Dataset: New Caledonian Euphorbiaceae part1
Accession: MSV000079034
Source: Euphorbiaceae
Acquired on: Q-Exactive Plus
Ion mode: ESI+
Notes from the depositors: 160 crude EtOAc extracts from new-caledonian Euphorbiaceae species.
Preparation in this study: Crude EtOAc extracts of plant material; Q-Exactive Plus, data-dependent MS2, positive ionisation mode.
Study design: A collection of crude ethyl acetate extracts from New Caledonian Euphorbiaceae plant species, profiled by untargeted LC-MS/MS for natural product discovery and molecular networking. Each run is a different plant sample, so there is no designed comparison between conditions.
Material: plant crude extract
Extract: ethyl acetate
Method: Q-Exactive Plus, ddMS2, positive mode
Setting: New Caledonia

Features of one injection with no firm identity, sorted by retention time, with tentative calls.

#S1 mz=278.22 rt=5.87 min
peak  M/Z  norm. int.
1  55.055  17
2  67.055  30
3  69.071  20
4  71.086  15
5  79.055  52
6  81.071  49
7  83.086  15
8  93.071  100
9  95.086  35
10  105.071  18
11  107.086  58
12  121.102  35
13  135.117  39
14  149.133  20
The ion is C18H29O2+. The selected precursor is its M+1 isotope peak. Confidence 0.94.

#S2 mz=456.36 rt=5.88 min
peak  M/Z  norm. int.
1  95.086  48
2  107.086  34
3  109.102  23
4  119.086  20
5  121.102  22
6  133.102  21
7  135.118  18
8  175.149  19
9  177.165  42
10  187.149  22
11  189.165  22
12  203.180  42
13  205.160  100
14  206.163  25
Small ions: 119.086 C9H11+, 109.102 C8H13+, 107.086 C8H11+, 95.086 C7H11+. Formula: undetermined. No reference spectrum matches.

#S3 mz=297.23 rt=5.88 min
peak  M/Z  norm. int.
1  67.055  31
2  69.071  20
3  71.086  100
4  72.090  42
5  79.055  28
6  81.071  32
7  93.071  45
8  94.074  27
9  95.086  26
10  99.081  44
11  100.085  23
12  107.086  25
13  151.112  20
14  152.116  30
Small ions: 107.086 C8H11+, 95.086 C7H11+, 93.071 C7H9+, 81.071 C6H9+, 79.055 C6H7+, 71.086 C5H11+, 69.071 C5H9+, 67.055 C5H7+. Formula: undetermined. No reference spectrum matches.

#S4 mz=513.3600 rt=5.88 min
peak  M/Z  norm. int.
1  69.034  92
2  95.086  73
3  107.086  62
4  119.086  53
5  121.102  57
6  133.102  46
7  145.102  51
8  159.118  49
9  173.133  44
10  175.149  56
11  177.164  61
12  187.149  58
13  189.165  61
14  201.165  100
Small ions: 173.133 C13H17+, 119.086 C9H11+, 107.086 C8H11+, 95.086 C7H11+, 69.034 C4H5O+. Formula: undetermined. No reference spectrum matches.

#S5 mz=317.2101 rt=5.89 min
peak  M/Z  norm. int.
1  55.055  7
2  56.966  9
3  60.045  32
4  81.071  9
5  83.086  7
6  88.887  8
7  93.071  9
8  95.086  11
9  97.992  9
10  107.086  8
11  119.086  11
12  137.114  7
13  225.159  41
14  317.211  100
Small ions: 119.086 C9H11+, 107.086 C8H11+, 95.086 C7H11+, 93.071 C7H9+, 83.086 C6H11+, 81.071 C6H9+, 60.045 C2H6NO+, 55.055 C4H7+. Formula: undetermined. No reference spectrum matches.

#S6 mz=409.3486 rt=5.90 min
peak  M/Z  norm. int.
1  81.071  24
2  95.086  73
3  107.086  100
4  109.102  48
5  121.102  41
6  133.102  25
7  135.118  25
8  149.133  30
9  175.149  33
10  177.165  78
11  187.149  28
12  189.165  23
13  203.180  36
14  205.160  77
Small ions: 149.133 C11H17+, 109.102 C8H13+, 107.086 C8H11+, 95.086 C7H11+, 81.071 C6H9+. Formula: undetermined. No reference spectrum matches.

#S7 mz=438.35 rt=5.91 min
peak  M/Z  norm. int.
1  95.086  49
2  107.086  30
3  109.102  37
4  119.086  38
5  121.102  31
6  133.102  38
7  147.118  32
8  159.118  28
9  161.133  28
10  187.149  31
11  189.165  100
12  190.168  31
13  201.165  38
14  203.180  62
Small ions: 161.133 C12H17+, 119.086 C9H11+, 109.102 C8H13+, 107.086 C8H11+, 95.086 C7H11+. Formula: undetermined. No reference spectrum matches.

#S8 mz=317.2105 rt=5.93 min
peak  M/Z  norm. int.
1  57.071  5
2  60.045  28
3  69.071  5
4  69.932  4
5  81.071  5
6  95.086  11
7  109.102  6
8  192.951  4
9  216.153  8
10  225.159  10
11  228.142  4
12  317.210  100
Small ions: 109.102 C8H13+, 95.086 C7H11+, 81.071 C6H9+, 69.071 C5H9+, 60.045 C2H6NO+, 57.071 C4H9+. Formula: undetermined. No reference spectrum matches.

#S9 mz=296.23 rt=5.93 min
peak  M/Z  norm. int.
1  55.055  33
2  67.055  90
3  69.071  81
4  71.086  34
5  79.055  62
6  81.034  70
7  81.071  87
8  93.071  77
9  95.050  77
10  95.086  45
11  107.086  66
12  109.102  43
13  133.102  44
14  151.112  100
Tentatively the lipid FA 18:3;O (C18H30O3, [M+H]+). The selected precursor is its M+1 isotope peak. Confidence 0.50.

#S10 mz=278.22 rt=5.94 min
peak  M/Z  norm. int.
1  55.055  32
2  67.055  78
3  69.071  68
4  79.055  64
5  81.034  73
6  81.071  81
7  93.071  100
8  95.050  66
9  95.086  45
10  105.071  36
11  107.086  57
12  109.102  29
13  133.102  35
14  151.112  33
Tentative composition C18H29O2+. The selected precursor is its M+1 isotope peak. Confidence 0.82.

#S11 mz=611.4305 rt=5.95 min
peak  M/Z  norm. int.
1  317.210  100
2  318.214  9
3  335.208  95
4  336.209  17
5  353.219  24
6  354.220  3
Formula: undetermined. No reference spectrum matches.

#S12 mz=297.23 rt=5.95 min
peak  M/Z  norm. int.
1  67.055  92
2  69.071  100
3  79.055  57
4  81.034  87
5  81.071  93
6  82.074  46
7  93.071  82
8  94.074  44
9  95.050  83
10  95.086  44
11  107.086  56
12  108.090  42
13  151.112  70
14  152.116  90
Small ions: 107.086 C8H11+, 95.086 C7H11+, 93.071 C7H9+, 81.071 C6H9+, 79.055 C6H7+, 69.071 C5H9+, 67.055 C5H7+. Formula: undetermined. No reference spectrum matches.

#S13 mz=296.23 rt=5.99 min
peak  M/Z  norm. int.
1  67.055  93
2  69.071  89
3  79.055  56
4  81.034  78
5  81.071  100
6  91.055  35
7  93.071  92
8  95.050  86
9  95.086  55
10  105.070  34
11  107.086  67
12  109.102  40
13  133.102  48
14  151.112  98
Tentatively the lipid FA 18:3;O (C18H30O3, [M+H]+). The selected precursor is its M+1 isotope peak. Confidence 0.51.

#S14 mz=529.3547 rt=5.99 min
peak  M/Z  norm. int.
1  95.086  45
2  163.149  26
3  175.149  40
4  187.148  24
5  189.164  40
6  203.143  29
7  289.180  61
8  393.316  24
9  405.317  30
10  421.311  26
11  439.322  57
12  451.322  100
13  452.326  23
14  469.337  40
Small ions: 163.149 C12H19+, 95.086 C7H11+. Formula: undetermined. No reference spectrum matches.

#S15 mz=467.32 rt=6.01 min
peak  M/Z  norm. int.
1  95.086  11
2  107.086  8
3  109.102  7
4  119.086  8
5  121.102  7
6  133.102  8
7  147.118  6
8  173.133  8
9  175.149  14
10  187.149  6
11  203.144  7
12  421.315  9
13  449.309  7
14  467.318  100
Small ions: 173.133 C13H17+, 119.086 C9H11+, 109.102 C8H13+, 107.086 C8H11+, 95.086 C7H11+. Formula: undetermined. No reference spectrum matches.

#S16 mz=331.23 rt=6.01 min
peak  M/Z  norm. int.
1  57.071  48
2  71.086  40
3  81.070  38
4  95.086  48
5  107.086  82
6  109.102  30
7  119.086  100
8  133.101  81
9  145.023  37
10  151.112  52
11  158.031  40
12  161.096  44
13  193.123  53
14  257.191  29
Small ions: 119.086 C9H11+, 109.102 C8H13+, 107.086 C8H11+, 95.086 C7H11+, 81.070 C6H9+, 71.086 C5H11+, 57.071 C4H9+. Formula: undetermined. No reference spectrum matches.

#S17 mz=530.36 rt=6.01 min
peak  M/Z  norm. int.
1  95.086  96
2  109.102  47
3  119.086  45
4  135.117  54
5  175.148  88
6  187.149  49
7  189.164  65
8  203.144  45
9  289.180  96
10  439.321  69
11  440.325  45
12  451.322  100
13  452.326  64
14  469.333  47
Tentative composition C32H49O6+. The selected precursor is its M+1 isotope peak. Confidence 0.72.

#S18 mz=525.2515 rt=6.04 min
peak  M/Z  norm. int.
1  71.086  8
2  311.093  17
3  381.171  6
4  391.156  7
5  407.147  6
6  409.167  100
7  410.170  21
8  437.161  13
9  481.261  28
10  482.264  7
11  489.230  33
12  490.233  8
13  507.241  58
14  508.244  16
Small ions: 71.086 C5H11+. Formula: undetermined. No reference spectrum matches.

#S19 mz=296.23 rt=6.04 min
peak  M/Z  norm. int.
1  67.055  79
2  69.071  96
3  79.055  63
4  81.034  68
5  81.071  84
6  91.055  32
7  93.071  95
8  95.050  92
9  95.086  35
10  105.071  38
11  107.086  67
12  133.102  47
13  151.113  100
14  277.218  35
Tentatively the lipid FA 18:3;O (C18H30O3, [M+H]+). The selected precursor is its M+1 isotope peak. Confidence 0.52.

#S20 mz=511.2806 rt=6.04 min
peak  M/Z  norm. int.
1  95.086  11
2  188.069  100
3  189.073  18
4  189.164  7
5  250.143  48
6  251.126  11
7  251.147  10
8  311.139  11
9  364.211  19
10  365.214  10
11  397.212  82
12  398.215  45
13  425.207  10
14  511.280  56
Small ions: 95.086 C7H11+. Formula: undetermined. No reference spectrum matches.

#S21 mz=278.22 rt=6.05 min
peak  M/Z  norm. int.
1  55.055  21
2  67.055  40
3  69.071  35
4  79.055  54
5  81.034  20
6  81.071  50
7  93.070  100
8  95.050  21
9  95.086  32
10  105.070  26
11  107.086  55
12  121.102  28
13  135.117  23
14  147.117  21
The ion is C18H29O2+. Likely class: Fatty Acyls. The selected precursor is its M+1 isotope peak. Confidence 0.90.

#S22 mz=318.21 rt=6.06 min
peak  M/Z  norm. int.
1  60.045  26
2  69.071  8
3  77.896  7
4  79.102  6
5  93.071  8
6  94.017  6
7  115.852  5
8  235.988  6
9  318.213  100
Small ions: 93.071 C7H9+, 69.071 C5H9+, 60.045 C2H6NO+. Formula: undetermined. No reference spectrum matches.

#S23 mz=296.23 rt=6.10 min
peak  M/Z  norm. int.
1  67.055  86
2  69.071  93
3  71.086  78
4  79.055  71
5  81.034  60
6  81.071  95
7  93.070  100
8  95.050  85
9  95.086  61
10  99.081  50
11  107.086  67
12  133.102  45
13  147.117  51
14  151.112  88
Tentatively the lipid FA 18:3;O (C18H30O3, [M+H]+). The selected precursor is its M+1 isotope peak. Confidence 0.51.

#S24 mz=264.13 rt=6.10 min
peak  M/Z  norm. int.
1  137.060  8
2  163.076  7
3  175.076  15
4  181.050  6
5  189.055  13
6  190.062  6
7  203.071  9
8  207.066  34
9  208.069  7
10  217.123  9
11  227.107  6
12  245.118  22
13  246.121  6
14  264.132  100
Formula: undetermined. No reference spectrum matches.

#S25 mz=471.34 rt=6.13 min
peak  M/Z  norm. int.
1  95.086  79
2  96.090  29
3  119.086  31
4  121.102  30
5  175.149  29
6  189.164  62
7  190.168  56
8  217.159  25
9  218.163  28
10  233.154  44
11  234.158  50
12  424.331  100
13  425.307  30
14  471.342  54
Small ions: 119.086 C9H11+, 95.086 C7H11+. Formula: undetermined. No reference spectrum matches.

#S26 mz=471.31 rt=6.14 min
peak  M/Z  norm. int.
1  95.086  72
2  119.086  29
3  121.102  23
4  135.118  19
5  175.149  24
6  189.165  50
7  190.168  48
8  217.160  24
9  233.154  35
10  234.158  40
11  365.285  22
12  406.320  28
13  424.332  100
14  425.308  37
Small ions: 119.086 C9H11+, 95.086 C7H11+. Formula: undetermined. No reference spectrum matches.

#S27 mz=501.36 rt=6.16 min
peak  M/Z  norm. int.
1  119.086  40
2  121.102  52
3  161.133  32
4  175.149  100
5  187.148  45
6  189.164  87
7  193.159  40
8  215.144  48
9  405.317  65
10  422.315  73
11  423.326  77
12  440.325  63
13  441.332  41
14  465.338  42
Small ions: 161.133 C12H17+, 119.086 C9H11+. Formula: undetermined. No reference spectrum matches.

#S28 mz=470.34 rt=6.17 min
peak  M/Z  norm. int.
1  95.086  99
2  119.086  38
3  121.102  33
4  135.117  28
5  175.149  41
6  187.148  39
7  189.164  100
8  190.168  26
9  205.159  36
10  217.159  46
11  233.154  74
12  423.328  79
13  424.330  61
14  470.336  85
Small ions: 119.086 C9H11+, 95.086 C7H11+. Formula: undetermined. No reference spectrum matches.

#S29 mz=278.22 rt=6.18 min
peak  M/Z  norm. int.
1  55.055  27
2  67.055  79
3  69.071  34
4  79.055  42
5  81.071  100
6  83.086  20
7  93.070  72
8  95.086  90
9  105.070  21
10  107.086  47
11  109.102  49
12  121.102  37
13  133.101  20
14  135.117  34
Tentative composition C18H29O2+. The selected precursor is its M+1 isotope peak. Confidence 0.88.
